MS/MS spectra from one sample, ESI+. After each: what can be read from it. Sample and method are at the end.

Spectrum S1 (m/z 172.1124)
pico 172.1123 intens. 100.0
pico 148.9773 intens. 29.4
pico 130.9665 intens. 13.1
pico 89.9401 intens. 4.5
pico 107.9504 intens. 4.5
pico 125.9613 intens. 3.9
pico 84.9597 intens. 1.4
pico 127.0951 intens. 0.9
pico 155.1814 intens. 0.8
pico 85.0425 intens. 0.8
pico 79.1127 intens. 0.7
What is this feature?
Likely inorganic or metal-containing ion. Elutes at 0.9 min.

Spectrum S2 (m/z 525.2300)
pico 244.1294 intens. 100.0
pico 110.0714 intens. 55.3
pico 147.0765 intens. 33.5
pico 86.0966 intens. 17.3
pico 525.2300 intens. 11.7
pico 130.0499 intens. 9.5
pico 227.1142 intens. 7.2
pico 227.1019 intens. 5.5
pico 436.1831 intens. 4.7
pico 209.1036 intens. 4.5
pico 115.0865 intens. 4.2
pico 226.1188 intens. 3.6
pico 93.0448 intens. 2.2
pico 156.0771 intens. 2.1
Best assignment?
Fragments with one fitting formula: 147.0765 C5H11N2O3+, 130.0499 C5H8NO3+, 110.0714 C5H8N3+, 86.0966 C5H12N+. Possible markers: 110.0714 (histidine immonium), 86.0966 (leucine or isoleucine immonium). Elutes at 1.9 min.

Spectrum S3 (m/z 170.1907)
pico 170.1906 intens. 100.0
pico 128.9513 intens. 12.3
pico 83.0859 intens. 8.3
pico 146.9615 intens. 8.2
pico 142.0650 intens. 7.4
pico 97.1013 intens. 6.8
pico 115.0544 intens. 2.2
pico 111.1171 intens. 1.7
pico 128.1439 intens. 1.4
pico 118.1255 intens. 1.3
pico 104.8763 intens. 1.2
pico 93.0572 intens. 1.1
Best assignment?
Ion C11H24N+, likely [M+H]+ of C11H23N; structure open. Elutes at 1.0 min.

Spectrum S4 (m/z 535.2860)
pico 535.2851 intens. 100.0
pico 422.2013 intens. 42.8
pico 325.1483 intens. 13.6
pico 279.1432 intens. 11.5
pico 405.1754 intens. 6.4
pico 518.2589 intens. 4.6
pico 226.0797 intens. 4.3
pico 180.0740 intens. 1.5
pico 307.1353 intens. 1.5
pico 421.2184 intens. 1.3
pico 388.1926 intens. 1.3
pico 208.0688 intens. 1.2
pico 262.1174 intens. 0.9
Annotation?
Ion C23H40N6NaO7+, likely [M+Na]+ of C23H40N6O7; structure open. Elutes at 2.2 min.
Peak formulas, by exact mass: m/z 535.2851 precursor | m/z 518.2589 C23H37N5NaO7+ (loss of NH3) | m/z 422.2013 C17H29N5NaO6+ (loss of C6H11NO) | m/z 405.1754 C17H26N4NaO6+ (loss of C6H14N2O) | m/z 226.0797 C7H13N3NaO4+

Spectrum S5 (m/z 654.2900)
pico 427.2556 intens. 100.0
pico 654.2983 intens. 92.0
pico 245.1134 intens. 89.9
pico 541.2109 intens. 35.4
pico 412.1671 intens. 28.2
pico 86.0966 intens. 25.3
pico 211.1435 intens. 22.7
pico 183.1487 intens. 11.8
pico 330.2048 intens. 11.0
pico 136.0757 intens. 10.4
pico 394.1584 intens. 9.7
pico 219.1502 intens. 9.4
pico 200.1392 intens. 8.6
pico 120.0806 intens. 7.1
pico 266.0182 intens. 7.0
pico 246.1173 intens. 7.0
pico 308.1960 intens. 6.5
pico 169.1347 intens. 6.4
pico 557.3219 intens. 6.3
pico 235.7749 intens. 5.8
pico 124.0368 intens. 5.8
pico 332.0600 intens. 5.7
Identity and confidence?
Fragments with one fitting formula: 120.0806 C8H10N+, 86.0966 C5H12N+. Possible markers: 86.0966 (leucine or isoleucine immonium). Elutes at 2.3 min.

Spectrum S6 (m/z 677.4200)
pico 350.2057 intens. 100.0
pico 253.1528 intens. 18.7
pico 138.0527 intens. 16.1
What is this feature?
Tentative composition C32H58N6NaO8+. Elutes at 1.7 min.
Peak formulas, by exact mass: m/z 350.2057 C16H29N3NaO4+ | m/z 253.1528 C11H22N2NaO3+ | m/z 138.0527 C5H9NNaO2+

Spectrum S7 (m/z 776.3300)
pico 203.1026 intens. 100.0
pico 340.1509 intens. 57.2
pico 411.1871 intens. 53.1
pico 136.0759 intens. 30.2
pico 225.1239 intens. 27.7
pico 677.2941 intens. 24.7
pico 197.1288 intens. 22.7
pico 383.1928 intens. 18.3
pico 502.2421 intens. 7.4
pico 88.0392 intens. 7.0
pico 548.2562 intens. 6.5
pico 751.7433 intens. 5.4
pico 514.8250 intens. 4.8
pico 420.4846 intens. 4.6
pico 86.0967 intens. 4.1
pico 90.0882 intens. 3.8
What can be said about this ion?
Fragments with one fitting formula: 136.0759 C8H10NO+, 88.0392 C3H6NO2+. Possible markers: 136.0759 (tyrosine immonium). Elutes at 2.4 min.

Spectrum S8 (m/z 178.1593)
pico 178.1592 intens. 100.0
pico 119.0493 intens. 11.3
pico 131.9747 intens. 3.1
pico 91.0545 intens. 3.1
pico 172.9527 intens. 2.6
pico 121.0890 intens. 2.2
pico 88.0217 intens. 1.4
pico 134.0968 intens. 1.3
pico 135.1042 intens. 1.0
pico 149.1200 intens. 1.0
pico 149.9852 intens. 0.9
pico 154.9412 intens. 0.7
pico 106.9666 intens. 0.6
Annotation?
Tentative composition C12H20N+. This spectrum alone may not be enough to confirm it. Elutes at 1.5 min.

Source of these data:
Mass spectrometer: Q Exactive
Study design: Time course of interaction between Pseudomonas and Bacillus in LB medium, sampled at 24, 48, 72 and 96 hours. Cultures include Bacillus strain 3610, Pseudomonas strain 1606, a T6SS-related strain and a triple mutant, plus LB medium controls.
Medium: LB
Run type: medium control
Project: Pseud Bac timecourse
Repository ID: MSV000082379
